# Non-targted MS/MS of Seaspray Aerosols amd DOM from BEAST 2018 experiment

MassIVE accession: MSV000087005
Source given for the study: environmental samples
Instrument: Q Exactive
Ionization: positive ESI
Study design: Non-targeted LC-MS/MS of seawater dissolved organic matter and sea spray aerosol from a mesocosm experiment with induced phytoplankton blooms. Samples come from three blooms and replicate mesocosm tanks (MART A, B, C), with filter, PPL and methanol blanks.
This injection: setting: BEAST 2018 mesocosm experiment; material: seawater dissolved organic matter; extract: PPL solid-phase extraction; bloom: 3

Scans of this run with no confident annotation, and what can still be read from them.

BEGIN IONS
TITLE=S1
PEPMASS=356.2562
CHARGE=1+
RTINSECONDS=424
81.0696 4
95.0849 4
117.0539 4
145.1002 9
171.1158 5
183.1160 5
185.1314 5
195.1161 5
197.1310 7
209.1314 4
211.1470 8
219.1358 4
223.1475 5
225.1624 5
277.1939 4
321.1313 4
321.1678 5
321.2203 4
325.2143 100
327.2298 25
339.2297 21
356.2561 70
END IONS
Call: Losses from the precursor: NH3 to 339.2297, CH5N to 325.2143. Ion formula probably C23H34NO2+. This scan alone may not settle the call.

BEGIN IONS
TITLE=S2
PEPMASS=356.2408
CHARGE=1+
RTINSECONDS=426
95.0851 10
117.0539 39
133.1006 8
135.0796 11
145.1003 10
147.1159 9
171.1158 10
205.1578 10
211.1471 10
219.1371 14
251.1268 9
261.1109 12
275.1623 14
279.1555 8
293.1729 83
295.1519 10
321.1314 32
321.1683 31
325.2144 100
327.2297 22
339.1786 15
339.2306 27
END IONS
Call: Small ions: 171.1158 C13H15+, 145.1003 C11H13+, 135.0796 C9H11O+, 117.0539 C5H9O3+, 95.0851 C7H11+. No confident formula. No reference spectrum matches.

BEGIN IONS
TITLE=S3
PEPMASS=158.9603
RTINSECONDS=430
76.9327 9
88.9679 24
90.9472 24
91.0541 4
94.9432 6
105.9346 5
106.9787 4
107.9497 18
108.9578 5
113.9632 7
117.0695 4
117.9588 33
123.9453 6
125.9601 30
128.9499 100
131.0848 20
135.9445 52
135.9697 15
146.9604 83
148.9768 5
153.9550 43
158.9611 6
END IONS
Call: Likely inorganic or metal-containing ion.

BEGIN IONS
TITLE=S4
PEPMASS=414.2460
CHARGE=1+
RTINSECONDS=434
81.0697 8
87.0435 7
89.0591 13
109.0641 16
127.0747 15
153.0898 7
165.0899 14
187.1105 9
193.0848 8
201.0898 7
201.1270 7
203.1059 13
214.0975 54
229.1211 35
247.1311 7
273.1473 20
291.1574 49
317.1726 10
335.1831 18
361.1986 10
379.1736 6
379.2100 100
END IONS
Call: Losses from the precursor: H2O + NH3 to 379.2100. Fragment formulas: 379.2100 C21H31O6+, 335.1831 C19H27O5+, 165.0899 C10H13O2+, 127.0747 C7H11O2+, 109.0641 C7H9O+, 89.0591 C4H9O2+. Ion formula probably C21H36NO7+.

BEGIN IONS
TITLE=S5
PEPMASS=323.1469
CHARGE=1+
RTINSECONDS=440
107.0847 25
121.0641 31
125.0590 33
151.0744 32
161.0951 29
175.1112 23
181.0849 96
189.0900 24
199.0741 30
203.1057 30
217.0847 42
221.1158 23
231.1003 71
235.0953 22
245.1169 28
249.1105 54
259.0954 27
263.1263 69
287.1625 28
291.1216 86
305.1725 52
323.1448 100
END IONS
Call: Losses from the precursor: CH4O to 291.1216, C2H4O2 to 263.1263, C6H10O5 to 161.0951. Formula candidates: C17H23O6+ 0.89. Top candidate: [M+H]+ of C17H22O6. Under C17H23O6+: assigned ions: 291.1216 C16H19O5+, 231.1003 C14H15O3+, 181.0849 C10H13O3+. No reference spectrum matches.

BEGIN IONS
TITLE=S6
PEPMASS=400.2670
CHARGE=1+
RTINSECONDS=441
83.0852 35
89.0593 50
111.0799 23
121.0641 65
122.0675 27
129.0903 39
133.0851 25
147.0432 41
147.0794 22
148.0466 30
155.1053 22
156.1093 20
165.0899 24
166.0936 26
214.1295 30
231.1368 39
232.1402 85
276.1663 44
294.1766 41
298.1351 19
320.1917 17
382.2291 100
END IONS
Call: Ion formula probably C21H38NO6+. Much of the strong signal is not assigned to this ion.

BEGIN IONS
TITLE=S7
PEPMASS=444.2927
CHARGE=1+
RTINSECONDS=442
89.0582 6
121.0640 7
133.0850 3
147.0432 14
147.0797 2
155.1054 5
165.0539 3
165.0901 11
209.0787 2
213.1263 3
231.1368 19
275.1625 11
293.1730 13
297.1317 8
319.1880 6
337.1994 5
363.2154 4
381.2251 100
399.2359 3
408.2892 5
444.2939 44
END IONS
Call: Ion formula probably C23H42NO7+. This spectrum alone may not be enough to confirm it.

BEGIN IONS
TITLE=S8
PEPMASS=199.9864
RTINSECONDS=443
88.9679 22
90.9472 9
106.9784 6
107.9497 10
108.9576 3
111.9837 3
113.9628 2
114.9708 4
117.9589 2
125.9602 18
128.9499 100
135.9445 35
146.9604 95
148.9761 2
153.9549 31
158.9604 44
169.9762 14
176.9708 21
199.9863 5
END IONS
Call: Likely inorganic or metal-containing ion.

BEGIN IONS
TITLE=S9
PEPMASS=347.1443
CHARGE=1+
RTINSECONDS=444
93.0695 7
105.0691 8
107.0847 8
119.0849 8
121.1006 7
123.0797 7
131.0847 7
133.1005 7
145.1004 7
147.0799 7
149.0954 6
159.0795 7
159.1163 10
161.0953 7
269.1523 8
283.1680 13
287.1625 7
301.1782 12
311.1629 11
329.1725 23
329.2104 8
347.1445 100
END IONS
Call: C17H24NaO6+; most likely C17H24O6 as [M+Na]+. No structure assigned. Another ion of the same compound would help confirm this.

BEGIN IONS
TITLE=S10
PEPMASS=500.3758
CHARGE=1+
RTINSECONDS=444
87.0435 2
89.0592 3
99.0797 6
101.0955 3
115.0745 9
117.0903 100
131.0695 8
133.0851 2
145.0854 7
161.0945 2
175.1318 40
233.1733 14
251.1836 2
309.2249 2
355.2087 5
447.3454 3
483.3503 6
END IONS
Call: Assigned ions: 175.1318 C9H19O3+, 117.0903 C6H13O2+. [M+NH4]+ of C24H50O9, probably PPG (8), CC(O)COC(C)COC(C)COC(C)COC(C)COC(C)COC(C)COC(C)CO.
Structure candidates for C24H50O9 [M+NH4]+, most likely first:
- PPG (8), CC(O)COC(C)COC(C)COC(C)COC(C)COC(C)COC(C)COC(C)CO (0.76)
- OCCCOCCCOCCCOCCCOCCCOCCCOCCCOCCCO (0.05)
- CC(O)COC(C)COC(C)COC(C)COCC(C)OCC(C)OCC(C)OCC(C)O (0.04)
- something else (0.15)

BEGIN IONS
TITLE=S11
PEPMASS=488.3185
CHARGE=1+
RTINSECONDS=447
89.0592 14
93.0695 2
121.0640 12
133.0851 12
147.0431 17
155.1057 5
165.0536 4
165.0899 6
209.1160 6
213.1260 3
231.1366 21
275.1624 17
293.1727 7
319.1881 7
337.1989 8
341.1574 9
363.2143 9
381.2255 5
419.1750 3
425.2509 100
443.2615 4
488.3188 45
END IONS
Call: C25H46NO8+; most likely C25H42O8 as [M+NH4]+. No structure assigned. This scan alone may not settle the call.

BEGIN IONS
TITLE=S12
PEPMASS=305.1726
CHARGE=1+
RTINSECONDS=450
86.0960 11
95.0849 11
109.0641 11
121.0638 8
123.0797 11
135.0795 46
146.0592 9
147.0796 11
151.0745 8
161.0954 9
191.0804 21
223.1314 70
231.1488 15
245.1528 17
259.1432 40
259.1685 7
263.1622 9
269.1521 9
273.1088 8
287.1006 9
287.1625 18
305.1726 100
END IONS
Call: Losses from the precursor: H2O to 287.1625, 2 H2O to 269.1521, C2H2O to 263.1622, C2H4O2 to 245.1528. Small ions: 135.0795 C9H11O+, 123.0797 C8H11O+, 109.0641 C7H9O+, 95.0849 C7H11+, 86.0960 C5H12N+. Possible markers: 86.0960 (leucine or isoleucine immonium). No confident formula. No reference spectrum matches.

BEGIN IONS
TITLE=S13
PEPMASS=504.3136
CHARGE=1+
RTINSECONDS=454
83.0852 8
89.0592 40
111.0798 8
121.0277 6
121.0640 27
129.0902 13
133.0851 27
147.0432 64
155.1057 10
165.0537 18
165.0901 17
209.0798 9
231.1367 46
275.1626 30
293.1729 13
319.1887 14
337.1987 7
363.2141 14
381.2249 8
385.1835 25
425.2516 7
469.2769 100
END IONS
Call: Losses from the precursor: H2O + NH3 to 469.2769. Peaks explained: 469.2769 C25H41O8+, 231.1367 C15H19O2+, 147.0432 C9H7O2+. C25H46NO9+; most likely C25H42O9 as [M+NH4]+. No structure assigned.

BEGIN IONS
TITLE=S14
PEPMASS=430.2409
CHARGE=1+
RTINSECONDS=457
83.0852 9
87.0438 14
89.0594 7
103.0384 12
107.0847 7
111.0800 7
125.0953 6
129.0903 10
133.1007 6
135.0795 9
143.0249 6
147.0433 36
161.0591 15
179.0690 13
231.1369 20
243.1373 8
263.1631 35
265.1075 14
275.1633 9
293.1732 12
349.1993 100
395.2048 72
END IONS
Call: Losses from the precursor: H2O + NH3 to 395.2048. Main product ions: 395.2048 C21H31O7+, 349.1993 C20H29O5+, 263.1631 C16H23O3+, 231.1369 C15H19O2+, 161.0591 C10H9O2+, 147.0433 C9H7O2+. C21H36NO8+; most likely C21H32O8 as [M+NH4]+. No structure assigned.

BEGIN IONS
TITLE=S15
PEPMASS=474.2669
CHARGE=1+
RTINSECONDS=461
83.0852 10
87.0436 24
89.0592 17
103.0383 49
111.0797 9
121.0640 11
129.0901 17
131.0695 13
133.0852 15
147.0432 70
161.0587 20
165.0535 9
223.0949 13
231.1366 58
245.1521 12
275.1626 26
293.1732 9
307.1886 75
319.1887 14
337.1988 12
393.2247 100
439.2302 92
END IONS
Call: Losses from the precursor: H2O + NH3 to 439.2302. Assigned ions: 439.2302 C23H35O8+, 393.2247 C22H33O6+, 307.1886 C18H27O4+. C23H40NO9+; most likely C23H36O9 as [M+NH4]+. No structure assigned.

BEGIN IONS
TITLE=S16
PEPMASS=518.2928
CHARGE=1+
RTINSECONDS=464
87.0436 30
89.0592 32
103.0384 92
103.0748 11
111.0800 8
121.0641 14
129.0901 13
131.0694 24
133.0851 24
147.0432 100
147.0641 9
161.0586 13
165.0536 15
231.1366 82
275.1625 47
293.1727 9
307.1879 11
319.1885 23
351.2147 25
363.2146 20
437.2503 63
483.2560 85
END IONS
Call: Losses from the precursor: H2O + NH3 to 483.2560. Peaks explained: 483.2560 C25H39O9+, 147.0432 C9H7O2+, 103.0384 C4H7O3+. C25H44NO10+; most likely C25H40O10 as [M+NH4]+. No structure assigned.

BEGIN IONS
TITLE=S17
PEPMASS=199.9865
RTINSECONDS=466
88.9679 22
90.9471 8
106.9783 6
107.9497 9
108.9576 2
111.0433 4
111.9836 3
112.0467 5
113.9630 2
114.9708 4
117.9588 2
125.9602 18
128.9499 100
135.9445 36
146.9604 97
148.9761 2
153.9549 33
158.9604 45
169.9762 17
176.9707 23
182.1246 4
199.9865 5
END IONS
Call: Likely inorganic or metal-containing ion.

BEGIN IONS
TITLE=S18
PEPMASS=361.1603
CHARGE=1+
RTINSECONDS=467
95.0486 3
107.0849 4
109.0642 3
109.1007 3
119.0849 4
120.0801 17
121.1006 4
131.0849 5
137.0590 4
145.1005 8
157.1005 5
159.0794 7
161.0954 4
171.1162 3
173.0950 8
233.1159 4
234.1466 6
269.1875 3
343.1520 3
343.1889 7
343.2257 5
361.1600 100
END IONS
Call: Small ions: 157.1005 C12H13+, 145.1005 C11H13+, 137.0590 C8H9O2+, 131.0849 C10H11+, 120.0801 C8H10N+. Possible markers: 120.0801 (phenylalanine immonium). No confident formula. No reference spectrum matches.

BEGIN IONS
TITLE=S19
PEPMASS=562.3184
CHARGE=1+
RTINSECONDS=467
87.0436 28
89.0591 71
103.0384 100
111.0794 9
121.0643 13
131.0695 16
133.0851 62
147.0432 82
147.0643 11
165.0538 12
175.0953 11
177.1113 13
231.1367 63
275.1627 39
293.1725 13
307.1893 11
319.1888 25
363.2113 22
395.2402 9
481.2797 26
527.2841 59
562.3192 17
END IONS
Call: Main product ions: 275.1627 C17H23O3+, 231.1367 C15H19O2+, 147.0432 C9H7O2+, 133.0851 C6H13O3+, 103.0384 C4H7O3+, 89.0591 C4H9O2+. C27H48NO11+; most likely C27H44O11 as [M+NH4]+. No structure assigned.

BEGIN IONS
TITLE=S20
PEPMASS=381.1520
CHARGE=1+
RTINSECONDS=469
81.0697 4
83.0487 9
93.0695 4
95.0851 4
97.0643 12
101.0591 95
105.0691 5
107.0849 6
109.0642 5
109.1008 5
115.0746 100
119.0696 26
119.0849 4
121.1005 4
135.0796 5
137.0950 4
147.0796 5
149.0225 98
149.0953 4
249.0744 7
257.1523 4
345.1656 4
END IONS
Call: Main product ions: 149.0225 C8H5O3+, 119.0696 C5H11O3+, 115.0746 C6H11O2+, 101.0591 C5H9O2+, 97.0643 C6H9O+, 83.0487 C5H7O+. C19H25O8+; most likely C19H24O8 as [M+H]+. No structure assigned.

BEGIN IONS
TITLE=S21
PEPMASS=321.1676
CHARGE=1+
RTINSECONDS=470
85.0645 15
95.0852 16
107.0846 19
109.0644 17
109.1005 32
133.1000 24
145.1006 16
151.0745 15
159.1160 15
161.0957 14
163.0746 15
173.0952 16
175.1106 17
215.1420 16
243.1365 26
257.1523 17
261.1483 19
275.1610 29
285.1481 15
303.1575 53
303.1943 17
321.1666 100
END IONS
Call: Losses from the precursor: H2O to 303.1575, CH2O2 + H2O to 257.1523, C6H10O4 to 175.1106, C6H10O5 to 159.1160. C18H25O5+; most likely C18H24O5 as [M+H]+. No structure assigned.

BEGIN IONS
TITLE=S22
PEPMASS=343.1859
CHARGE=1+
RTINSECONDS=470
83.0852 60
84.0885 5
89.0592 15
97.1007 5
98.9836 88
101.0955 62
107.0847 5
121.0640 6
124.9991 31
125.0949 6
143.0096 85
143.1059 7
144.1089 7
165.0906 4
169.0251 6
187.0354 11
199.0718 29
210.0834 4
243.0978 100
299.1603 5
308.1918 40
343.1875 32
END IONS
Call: Assigned ions: 243.0978 C8H20O6P+, 98.9836 H4O4P+. [M+H]+ of C14H31O7P; a weak lead is bis(2-butoxyethyl) 2-hydroxyethyl phosphate, CCCCOCCOP(=O)(OCCO)OCCOCCCC or something close to it.
Structure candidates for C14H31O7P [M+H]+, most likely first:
- bis(2-butoxyethyl) 2-hydroxyethyl phosphate, CCCCOCCOP(=O)(OCCO)OCCOCCCC (0.47)
- CCCCOCCOCCOP(=O)(O)OCCOCCCC (in silico) (0.05)
- something else (0.48)
